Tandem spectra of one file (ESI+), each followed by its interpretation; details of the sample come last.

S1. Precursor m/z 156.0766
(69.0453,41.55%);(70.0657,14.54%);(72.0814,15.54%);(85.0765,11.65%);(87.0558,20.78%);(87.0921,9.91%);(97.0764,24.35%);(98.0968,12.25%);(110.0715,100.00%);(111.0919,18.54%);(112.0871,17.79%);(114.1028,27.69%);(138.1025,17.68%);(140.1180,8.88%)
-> [M+H]+ of C6H9N3O2; best candidate, uncertain: histidine, NC(Cc1c[nH]cn1)C(=O)O. RT = 7.7 min.
Candidates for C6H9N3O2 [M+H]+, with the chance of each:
histidine, NC(Cc1c[nH]cn1)C(=O)O, p=0.63
none of these, p=0.37
Peak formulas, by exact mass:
112.0871 C5H10N3+ loss of CO2
110.0715 C5H8N3+ loss of CH2O2
97.0764 C5H9N2+ loss of CHNO2
87.0558 C3H7N2O+ loss of C3H3NO
85.0765 C4H9N2+ loss of C2HNO2
72.0814 C4H10N+ loss of C2N2O2
70.0657 C4H8N+ loss of C2H2N2O2
69.0453 C3H5N2+ loss of C3H5NO2

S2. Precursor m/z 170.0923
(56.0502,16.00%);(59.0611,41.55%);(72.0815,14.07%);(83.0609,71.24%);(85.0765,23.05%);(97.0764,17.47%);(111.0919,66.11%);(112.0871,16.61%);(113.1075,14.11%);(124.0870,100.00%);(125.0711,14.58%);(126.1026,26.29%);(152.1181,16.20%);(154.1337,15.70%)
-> Likely formula C7H11N3O2 ([M+H]+, ion C7H12N3O2+). RT = 7.9 min.
Candidates, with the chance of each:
1-Methyl-L-histidine, Cn1cnc(CC(N)C(=O)O)c1 as [M+H]+, p=0.06
3-methylhistidine, C[n+]1c[nH]cc1CC(N)C(=O)O as [M+H]+, p=0.06
2-(1H-imidazol-5-ylmethylamino)propanoic acid, CC(NCc1cnc[nH]1)C(=O)O as [M+H]+, p=0.04
none of these, p=0.84
Peak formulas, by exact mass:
126.1026 C6H12N3+ loss of CO2
125.0711 C6H9N2O+ loss of CH3NO
124.0870 C6H10N3+ loss of CH2O2
112.0871 C5H10N3+ loss of C2H2O2
111.0919 C6H11N2+ loss of CHNO2
97.0764 C5H9N2+ loss of C2H3NO2
85.0765 C4H9N2+ loss of C3H3NO2
83.0609 C4H7N2+ loss of C3H5NO2
72.0815 C4H10N+ loss of C3H2N2O2
59.0611 C2H7N2+
56.0502 C3H6N+

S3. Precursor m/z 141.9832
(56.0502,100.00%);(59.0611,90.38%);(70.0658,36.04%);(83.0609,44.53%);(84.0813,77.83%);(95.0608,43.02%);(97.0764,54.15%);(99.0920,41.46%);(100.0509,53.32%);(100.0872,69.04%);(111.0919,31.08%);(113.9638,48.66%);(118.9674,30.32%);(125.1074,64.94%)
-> Unknown. RT = 7.6 min

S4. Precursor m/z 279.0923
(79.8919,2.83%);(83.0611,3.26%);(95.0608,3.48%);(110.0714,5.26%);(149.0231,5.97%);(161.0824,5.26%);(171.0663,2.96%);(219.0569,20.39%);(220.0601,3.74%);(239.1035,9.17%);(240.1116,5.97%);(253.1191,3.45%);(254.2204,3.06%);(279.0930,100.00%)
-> By mass alone: 171.0663 C9H7N4+, 161.0824 C8H9N4+, 110.0714 C5H8N3+, 95.0608 C5H7N2+. Commonly read as 110.0714 (histidine immonium), though other structures fit. RT = 8.0 min

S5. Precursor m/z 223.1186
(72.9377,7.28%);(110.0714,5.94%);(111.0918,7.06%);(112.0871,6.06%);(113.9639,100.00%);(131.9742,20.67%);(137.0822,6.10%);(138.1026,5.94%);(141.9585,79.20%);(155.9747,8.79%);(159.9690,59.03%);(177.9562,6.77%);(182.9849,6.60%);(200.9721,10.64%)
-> By mass alone: 138.1026 C7H12N3+, 137.0822 C6H9N4+, 112.0871 C5H10N3+, 111.0918 C6H11N2+, 110.0714 C5H8N3+. RT = 7.7 min

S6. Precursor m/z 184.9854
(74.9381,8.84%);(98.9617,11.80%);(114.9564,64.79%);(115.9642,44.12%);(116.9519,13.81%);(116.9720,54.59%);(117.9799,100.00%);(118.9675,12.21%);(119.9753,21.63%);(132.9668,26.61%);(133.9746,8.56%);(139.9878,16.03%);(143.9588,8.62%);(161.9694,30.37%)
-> Likely inorganic or metal-containing ion. A better scan would help confirm this. RT = 7.7 min

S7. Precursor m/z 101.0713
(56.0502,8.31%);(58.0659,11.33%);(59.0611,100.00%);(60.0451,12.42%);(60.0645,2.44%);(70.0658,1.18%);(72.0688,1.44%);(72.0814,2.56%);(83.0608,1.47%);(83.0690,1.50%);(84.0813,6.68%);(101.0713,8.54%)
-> Likely formula C4H8N2O ([M+H]+, ion C4H9N2O+). RT = 7.6 min.
Peak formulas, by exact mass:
101.0713 C4H9N2O+ (precursor)
60.0451 C2H6NO+ loss of C2H3N
59.0611 C2H7N2+ loss of C2H2O
58.0659 C3H8N+ loss of HNCO
56.0502 C3H6N+ loss of CH3NO

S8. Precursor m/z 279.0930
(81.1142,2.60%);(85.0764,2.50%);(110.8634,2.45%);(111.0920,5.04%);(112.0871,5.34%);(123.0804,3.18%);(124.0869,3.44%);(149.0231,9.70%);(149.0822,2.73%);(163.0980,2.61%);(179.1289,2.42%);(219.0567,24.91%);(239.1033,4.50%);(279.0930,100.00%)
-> Ion formula C18H16OP+; adduct and structure open. A better scan would help confirm this. RT = 7.7 min

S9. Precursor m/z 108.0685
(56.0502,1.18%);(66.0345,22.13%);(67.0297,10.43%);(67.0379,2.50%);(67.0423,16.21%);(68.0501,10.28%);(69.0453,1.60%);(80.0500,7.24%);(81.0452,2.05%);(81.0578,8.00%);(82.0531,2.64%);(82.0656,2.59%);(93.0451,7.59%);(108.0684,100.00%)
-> Neutral losses: HCN to 81.0578. By mass alone: 93.0451 C5H5N2+, 81.0452 C4H5N2+, 80.0500 C5H6N+. RT = 8.1 min

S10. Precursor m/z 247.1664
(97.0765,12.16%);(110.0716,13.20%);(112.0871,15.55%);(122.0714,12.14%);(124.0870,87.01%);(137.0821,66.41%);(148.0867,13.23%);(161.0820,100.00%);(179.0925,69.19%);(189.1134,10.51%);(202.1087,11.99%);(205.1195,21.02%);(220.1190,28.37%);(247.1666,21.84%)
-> Ion formula probably C12H19N6+. This ion alone may not settle the call. RT = 7.7 min.
Peak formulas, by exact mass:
247.1666 C12H19N6+ (precursor)
205.1195 C9H13N6+ loss of C3H6
202.1087 C10H12N5+ loss of C2H7N
189.1134 C10H13N4+ loss of C2H6N2
161.0820 C8H9N4+ loss of C4H10N2
148.0867 C8H10N3+ loss of C4H9N3
137.0821 C6H9N4+
124.0870 C6H10N3+
122.0714 C6H8N3+
112.0871 C5H10N3+
110.0716 C5H8N3+
97.0765 C5H9N2+

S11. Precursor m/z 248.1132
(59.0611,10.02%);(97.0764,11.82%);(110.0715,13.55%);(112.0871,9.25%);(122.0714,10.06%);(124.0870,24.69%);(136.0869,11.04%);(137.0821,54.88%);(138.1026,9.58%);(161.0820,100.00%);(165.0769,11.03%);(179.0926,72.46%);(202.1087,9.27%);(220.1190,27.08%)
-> Neutral losses: CO to 220.1190. By mass alone: 165.0769 C7H9N4O+, 161.0820 C8H9N4+, 138.1026 C7H12N3+, 137.0821 C6H9N4+, 136.0869 C7H10N3+, 124.0870 C6H10N3+, 122.0714 C6H8N3+, 112.0871 C5H10N3+, 110.0715 C5H8N3+, 97.0764 C5H9N2+. RT = 7.8 min

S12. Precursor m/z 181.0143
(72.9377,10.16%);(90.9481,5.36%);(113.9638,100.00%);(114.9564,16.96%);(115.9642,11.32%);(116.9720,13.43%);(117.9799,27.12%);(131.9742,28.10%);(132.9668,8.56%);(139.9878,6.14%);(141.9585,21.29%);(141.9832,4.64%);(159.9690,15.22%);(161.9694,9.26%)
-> Likely inorganic or metal-containing ion. RT = 7.4 min

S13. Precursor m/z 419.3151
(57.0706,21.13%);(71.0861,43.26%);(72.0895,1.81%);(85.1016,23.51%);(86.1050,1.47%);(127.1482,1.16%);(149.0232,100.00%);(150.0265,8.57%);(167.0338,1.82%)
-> By mass alone: 149.0232 C8H5O3+, 85.1016 C6H13+. Commonly read as 149.0232 (phthalate), though other structures fit. RT = 7.7 min

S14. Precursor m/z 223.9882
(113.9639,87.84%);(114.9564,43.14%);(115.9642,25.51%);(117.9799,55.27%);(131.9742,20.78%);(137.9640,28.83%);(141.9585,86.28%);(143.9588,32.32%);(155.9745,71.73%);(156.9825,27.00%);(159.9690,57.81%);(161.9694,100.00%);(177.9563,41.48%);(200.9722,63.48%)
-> Likely inorganic or metal-containing ion. RT = 7.5 min

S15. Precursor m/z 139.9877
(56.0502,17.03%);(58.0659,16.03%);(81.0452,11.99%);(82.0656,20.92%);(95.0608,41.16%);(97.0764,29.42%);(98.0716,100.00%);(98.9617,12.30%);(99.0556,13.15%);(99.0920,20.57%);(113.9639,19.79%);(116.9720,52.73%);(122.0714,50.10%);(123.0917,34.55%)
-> No annotation. RT = 7.8 min

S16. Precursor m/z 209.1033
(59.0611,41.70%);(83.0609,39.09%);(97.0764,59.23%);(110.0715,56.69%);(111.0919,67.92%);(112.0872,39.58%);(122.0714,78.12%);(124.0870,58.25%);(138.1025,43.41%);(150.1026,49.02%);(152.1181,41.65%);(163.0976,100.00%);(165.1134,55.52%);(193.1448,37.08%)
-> Ion formula probably C9H13N4O2+. RT = 7.7 min.
Peak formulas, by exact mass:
165.1134 C8H13N4+ loss of CO2
163.0976 C8H11N4+ loss of CH2O2
150.1026 C8H12N3+ loss of CHNO2
138.1025 C7H12N3+ loss of C2HNO2
124.0870 C6H10N3+ loss of C3H3NO2
122.0714 C6H8N3+ loss of C3H5NO2
112.0872 C5H10N3+ loss of C4H3NO2
111.0919 C6H11N2+ loss of C3H2N2O2
110.0715 C5H8N3+ loss of C4H5NO2
97.0764 C5H9N2+
83.0609 C4H7N2+
59.0611 C2H7N2+

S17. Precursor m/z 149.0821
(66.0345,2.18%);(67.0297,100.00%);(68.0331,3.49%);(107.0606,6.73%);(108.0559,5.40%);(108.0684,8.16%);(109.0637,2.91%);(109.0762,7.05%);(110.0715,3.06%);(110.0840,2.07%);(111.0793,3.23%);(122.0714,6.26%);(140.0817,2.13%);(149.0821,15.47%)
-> Likely formula C7H8N4 ([M+H]+, ion C7H9N4+). RT = 7.7 min.
Candidates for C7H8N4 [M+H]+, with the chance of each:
(2,6-dimethylpyrimidin-4-yl)cyanamide, Cc1cc(NC#N)nc(C)n1, p=0.23
(4,6-Dimethylpyrimidin-2-yl)cyanamide, Cc1cc(C)nc(NC#N)n1, p=0.14
5,7-dimethyl-[1,2,4]triazolo[1,5-a]pyrimidine, Cc1cc(C)n2ncnc2n1, p=0.10
none of these, p=0.53
Peak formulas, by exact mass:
149.0821 C7H9N4+ (precursor)
122.0714 C6H8N3+ loss of HCN
109.0762 C6H9N2+ loss of CN2
108.0559 C5H6N3+ loss of C2H3N
107.0606 C6H7N2+ loss of CH2N2
67.0297 C3H3N2+ loss of C4H6N2

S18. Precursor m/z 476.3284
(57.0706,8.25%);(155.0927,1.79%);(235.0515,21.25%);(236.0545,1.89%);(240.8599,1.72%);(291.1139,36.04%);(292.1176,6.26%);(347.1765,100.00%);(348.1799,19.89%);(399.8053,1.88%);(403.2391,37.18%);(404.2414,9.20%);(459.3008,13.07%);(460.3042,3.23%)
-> Ion formula probably C28H47NO3P+. RT = 7.5 min

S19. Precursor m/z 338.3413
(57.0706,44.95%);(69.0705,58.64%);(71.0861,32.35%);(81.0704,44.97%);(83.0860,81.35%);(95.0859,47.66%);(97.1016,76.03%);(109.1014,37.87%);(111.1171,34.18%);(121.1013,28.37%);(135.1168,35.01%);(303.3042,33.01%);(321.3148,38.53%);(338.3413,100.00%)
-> Likely formula C22H43NO ([M+H]+, ion C22H44NO+). Class: Fatty Acyls. RT = 7.5 min.
Peak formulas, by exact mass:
338.3413 C22H44NO+ (precursor)
321.3148 C22H41O+ loss of NH3
303.3042 C22H39+ loss of H2O + NH3
135.1168 C10H15+
121.1013 C9H13+
111.1171 C8H15+
109.1014 C8H13+
97.1016 C7H13+
95.0859 C7H11+
83.0860 C6H11+
81.0704 C6H9+
71.0861 C5H11+
69.0705 C5H9+
57.0706 C4H9+

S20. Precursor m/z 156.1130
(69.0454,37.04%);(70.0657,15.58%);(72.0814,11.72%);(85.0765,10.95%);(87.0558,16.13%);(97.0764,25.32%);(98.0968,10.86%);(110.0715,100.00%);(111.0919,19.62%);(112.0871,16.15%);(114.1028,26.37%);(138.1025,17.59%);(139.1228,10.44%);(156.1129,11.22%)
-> Likely formula C7H13N3O ([M+H]+, ion C7H14N3O+). RT = 7.7 min.
Peak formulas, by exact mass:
156.1129 C7H14N3O+ (precursor)
138.1025 C7H12N3+ loss of H2O
114.1028 C5H12N3+ loss of C2H2O
112.0871 C5H10N3+ loss of C2H4O
111.0919 C6H11N2+ loss of CH3NO
110.0715 C5H8N3+ loss of C2H6O
98.0968 C6H12N+ loss of CH2N2O
97.0764 C5H9N2+ loss of C2H5NO
87.0558 C3H7N2O+ loss of C4H7N
85.0765 C4H9N2+ loss of C3H5NO
72.0814 C4H10N+ loss of C3H4N2O
70.0657 C4H8N+ loss of C3H6N2O
69.0454 C3H5N2+ loss of C4H9NO

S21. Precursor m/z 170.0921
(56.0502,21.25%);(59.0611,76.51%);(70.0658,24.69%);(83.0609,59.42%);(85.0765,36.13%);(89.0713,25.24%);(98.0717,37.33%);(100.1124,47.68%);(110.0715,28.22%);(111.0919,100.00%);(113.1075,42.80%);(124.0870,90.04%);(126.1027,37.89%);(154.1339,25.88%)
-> Likely formula C7H11N3O2 ([M+H]+, ion C7H12N3O2+). RT = 7.5 min.
Candidates, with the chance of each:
1-Methyl-L-histidine, Cn1cnc(CC(N)C(=O)O)c1 as [M+H]+, p=0.06
3-methylhistidine, C[n+]1c[nH]cc1CC(N)C(=O)O as [M+H]+, p=0.06
2-(1H-imidazol-5-ylmethylamino)propanoic acid, CC(NCc1cnc[nH]1)C(=O)O as [M+H]+, p=0.04
none of these, p=0.84
Peak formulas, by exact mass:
126.1027 C6H12N3+ loss of CO2
124.0870 C6H10N3+ loss of CH2O2
111.0919 C6H11N2+ loss of CHNO2
110.0715 C5H8N3+ loss of C2H4O2
98.0717 C4H8N3+ loss of C3H4O2
89.0713 C3H9N2O+ loss of C4H3NO
85.0765 C4H9N2+ loss of C3H3NO2
83.0609 C4H7N2+ loss of C3H5NO2
70.0658 C4H8N+
59.0611 C2H7N2+
56.0502 C3H6N+

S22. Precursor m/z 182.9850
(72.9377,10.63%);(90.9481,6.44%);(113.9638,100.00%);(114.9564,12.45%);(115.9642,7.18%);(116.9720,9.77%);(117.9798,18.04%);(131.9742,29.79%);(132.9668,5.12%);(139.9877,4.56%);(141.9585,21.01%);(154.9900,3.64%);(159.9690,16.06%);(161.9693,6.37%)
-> Likely inorganic or metal-containing ion. RT = 7.8 min

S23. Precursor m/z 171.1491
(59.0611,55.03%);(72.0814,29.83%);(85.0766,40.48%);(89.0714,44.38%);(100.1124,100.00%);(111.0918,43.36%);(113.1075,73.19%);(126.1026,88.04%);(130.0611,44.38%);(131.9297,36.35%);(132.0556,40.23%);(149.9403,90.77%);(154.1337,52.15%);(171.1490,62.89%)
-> Ion formula probably C9H19N2O+. RT = 7.5 min.
Peak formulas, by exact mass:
171.1490 C9H19N2O+ (precursor)
113.1075 C6H13N2+ loss of C3H6O
111.0918 C6H11N2+ loss of C3H8O
100.1124 C6H14N+ loss of C3H5NO
89.0714 C3H9N2O+ loss of C6H10
85.0766 C4H9N2+ loss of C5H10O
72.0814 C4H10N+ loss of C5H9NO
59.0611 C2H7N2+

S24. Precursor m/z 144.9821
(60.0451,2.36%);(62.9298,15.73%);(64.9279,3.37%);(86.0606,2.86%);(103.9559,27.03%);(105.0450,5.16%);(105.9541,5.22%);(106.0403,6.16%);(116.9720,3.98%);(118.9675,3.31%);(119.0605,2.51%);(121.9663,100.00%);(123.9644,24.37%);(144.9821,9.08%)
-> Likely inorganic or metal-containing ion. RT = 7.9 min

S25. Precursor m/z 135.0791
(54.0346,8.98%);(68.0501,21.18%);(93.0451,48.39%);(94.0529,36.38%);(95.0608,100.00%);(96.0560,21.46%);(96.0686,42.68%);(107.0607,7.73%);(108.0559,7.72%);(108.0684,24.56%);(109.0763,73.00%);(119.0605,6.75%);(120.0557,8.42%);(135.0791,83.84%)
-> Neutral losses: HCN to 108.0684. By mass alone: 120.0557 C6H6N3+, 119.0605 C7H7N2+, 108.0559 C5H6N3+, 107.0607 C6H7N2+, 96.0560 C4H6N3+, 95.0608 C5H7N2+, 93.0451 C5H5N2+. RT = 7.6 min

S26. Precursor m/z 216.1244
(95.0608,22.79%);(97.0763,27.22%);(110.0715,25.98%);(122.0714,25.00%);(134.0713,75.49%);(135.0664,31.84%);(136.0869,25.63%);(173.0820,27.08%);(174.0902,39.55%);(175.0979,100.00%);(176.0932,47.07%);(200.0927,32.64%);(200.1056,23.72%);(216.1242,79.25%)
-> Ion formula C11H14N5+; adduct and structure open. A better scan would help confirm this. RT = 7.8 min.
Peak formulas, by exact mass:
216.1242 C11H14N5+ (precursor)
200.1056 C11H12N4+•
200.0927 C10H10N5+ loss of CH4
176.0932 C8H10N5+ loss of C3H4
175.0979 C9H11N4+ loss of C2H3N
174.0902 C9H10N4+•
173.0820 C9H9N4+ loss of C2H5N
136.0869 C7H10N3+ loss of C4H4N2
135.0664 C6H7N4+ loss of C5H7N
134.0713 C7H8N3+ loss of C4H6N2
122.0714 C6H8N3+ loss of C5H6N2
110.0715 C5H8N3+
97.0763 C5H9N2+
95.0608 C5H7N2+

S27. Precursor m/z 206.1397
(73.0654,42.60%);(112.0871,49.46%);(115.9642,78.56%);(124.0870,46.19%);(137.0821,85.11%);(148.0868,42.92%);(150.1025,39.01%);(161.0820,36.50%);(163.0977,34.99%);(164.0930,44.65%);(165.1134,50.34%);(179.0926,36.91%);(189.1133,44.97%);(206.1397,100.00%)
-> Ion formula probably C10H16N5+. RT = 8.0 min.
Peak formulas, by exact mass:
206.1397 C10H16N5+ (precursor)
189.1133 C10H13N4+ loss of NH3
165.1134 C8H13N4+ loss of C2H3N
164.0930 C7H10N5+ loss of C3H6
163.0977 C8H11N4+ loss of C2H5N
161.0820 C8H9N4+ loss of C2H7N
150.1025 C8H12N3+ loss of C2H4N2
148.0868 C8H10N3+ loss of C2H6N2
137.0821 C6H9N4+ loss of C4H7N
124.0870 C6H10N3+ loss of C4H6N2
112.0871 C5H10N3+ loss of C5H6N2

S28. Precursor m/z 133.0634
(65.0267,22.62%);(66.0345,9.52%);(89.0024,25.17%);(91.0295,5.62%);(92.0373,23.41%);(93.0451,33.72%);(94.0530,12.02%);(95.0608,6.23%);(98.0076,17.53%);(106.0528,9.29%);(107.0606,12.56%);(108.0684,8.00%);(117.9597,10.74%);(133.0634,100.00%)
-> Neutral losses: HCN to 106.0528. By mass alone: 95.0608 C5H7N2+, 93.0451 C5H5N2+, 91.0295 C5H3N2+. RT = 7.8 min

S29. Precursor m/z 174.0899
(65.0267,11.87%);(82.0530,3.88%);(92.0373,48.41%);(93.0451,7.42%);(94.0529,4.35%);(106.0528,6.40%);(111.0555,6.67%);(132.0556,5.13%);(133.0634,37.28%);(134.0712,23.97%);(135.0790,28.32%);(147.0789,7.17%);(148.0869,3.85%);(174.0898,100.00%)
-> Neutral losses: HCN to 147.0789. By mass alone: 134.0712 C7H8N3+, 132.0556 C7H6N3+. RT = 7.8 min

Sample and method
Organism: Homo sapiens
Instrument: Q Exactive
Study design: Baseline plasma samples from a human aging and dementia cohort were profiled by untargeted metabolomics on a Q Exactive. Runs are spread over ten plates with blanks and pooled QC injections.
Run details: material: blood plasma
Dataset: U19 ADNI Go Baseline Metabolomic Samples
Tags: plasma
